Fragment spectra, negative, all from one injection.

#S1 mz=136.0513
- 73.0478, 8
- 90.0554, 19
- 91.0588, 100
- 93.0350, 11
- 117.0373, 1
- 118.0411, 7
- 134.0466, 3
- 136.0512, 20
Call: Ion formula probably C6H6N3O-. Some main peaks are unassigned, so the spectrum may be mixed. Elutes at 238 s. CE 40.

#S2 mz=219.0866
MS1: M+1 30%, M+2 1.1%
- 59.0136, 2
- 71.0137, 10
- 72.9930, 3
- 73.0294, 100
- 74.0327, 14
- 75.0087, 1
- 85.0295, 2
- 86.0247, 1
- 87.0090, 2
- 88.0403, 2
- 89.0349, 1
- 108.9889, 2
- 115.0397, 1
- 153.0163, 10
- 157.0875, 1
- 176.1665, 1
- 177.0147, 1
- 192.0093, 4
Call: Neutral losses: C6H10O4 to 73.0294. Formula: undetermined. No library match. Elutes at 238 s. CE 40.

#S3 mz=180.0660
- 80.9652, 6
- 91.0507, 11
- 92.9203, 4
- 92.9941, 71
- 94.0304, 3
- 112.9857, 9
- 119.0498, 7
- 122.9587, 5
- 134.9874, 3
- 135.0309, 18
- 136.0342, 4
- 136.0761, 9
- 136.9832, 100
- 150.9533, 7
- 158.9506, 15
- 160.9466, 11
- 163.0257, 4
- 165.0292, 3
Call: Formula: undetermined. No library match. The spectrum may be mixed. Elutes at 239 s. CE 40.

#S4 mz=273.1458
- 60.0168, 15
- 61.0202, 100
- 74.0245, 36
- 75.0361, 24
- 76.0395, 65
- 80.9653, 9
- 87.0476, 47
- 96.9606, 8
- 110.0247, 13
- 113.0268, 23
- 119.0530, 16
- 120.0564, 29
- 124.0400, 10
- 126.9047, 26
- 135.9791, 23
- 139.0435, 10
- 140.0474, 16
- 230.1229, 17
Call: Formula: undetermined. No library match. Elutes at 240 s. CE 40.

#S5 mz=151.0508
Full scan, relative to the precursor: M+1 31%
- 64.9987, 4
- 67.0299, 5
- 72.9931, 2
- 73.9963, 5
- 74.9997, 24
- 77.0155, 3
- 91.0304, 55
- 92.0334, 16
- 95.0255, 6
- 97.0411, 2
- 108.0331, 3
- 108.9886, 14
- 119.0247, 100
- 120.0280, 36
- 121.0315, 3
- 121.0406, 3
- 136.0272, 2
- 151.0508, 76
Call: Neutral losses: CH4O to 119.0247, C2H4O2 to 91.0304. Formula: undetermined. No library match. Elutes at 238 s. CE 40.

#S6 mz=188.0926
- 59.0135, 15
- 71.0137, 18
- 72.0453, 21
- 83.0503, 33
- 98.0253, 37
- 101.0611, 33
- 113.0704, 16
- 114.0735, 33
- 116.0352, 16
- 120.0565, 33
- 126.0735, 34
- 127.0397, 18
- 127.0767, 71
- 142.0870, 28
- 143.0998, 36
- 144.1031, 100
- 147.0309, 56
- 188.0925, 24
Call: Neutral losses: CO2 to 144.1031, CH2O2 to 142.0870. Formula: undetermined. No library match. Elutes at 237 s. CE 40.

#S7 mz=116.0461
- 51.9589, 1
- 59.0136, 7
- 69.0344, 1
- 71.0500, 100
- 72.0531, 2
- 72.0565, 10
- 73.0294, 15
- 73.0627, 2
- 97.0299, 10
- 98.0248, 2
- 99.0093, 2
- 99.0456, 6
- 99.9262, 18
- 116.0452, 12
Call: Formula: undetermined. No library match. The spectrum may be mixed. Elutes at 238 s. CE 40.

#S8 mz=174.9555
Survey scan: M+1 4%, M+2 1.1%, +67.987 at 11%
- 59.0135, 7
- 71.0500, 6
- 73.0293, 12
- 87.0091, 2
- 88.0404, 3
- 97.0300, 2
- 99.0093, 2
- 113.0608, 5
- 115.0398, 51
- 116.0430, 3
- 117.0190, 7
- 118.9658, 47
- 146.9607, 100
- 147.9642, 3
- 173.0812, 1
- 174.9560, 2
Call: Neutral losses: CO to 146.9607. Formula: undetermined. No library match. Elutes at 239 s. CE 40.

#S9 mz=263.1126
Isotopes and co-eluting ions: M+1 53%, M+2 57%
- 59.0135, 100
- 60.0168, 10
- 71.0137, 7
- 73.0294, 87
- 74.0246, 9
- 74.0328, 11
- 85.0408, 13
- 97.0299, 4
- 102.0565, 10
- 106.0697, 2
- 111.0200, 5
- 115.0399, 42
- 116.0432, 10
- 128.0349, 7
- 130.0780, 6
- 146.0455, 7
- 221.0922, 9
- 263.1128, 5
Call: Formula: undetermined. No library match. Elutes at 238 s. CE 40.

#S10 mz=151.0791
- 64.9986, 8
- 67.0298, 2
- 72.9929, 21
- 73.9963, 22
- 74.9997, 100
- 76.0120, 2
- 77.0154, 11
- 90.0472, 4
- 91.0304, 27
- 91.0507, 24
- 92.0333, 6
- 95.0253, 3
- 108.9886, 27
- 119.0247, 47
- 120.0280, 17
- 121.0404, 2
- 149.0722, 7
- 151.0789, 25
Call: Formula: undetermined. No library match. The spectrum may be mixed. Elutes at 239 s. CE 40.

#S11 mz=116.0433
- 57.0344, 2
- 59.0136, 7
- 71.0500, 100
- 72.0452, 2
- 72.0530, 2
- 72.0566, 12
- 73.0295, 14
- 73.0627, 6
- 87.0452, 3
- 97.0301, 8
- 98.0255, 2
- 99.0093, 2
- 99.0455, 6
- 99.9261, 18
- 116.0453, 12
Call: Likely formula C5H8O3 ([M-H]-, ion C5H7O3-). The selected precursor is its M+1 isotope peak. Estimated probability 0.91. The spectrum may be mixed. Elutes at 238 s. CE 40.

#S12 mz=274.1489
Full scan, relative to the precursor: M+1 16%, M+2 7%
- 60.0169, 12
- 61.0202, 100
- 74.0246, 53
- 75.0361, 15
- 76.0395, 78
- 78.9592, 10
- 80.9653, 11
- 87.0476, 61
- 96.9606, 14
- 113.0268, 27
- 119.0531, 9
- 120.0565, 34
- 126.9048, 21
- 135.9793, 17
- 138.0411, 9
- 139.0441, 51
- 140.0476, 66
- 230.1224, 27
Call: Formula: undetermined. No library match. Elutes at 239 s. CE 40.

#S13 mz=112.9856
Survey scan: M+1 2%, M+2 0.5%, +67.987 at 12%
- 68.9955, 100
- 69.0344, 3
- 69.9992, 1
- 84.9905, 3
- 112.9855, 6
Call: Likely Trifluoroacetic acid, O=C(O)C(F)(F)F (C2HF3O2, [M-H]-). Class: Carboxylic acids and derivatives. This scan alone may not settle the call. Estimated probability 0.76. Elutes at 238 s. CE 40.
Fragment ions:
- m/z 68.9955 CF3- loss of CO2
- m/z 112.9855 C2F3O2- precursor
Ranked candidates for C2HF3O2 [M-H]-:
- Trifluoroacetic acid, O=C(O)C(F)(F)F 76%
- something else 24%

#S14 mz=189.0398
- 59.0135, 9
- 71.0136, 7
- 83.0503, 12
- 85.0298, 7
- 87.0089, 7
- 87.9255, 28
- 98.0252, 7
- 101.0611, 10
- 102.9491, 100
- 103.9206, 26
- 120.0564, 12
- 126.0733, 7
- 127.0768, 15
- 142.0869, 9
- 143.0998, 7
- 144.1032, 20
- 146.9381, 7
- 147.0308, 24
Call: Ion formula probably C7H9O6-. Some main peaks are unassigned, so the spectrum may be mixed. The spectrum may be mixed. Elutes at 238 s. CE 40.

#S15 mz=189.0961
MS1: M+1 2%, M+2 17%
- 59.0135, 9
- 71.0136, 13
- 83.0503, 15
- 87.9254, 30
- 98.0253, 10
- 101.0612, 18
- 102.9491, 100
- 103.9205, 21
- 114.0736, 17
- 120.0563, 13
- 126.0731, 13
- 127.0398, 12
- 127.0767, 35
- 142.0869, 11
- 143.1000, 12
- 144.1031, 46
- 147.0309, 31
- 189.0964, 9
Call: Formula: undetermined. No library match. Elutes at 237 s. CE 40.

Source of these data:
Source: Caenorhabditis elegans
Preparation in this study: Pooled samples resuspended in 120 uL water; HSS T3 UPLC, water/acetonitrile with 0.1% formic acid gradient; Q Exactive Orbitrap, positive and negative, 70-1000 m/z, data-dependent MS/MS.
Sample: fraction: 4-4.5 min; method: negative mode; treatment: heat shock; fractionation: fraction 4-4.5 min
Dataset: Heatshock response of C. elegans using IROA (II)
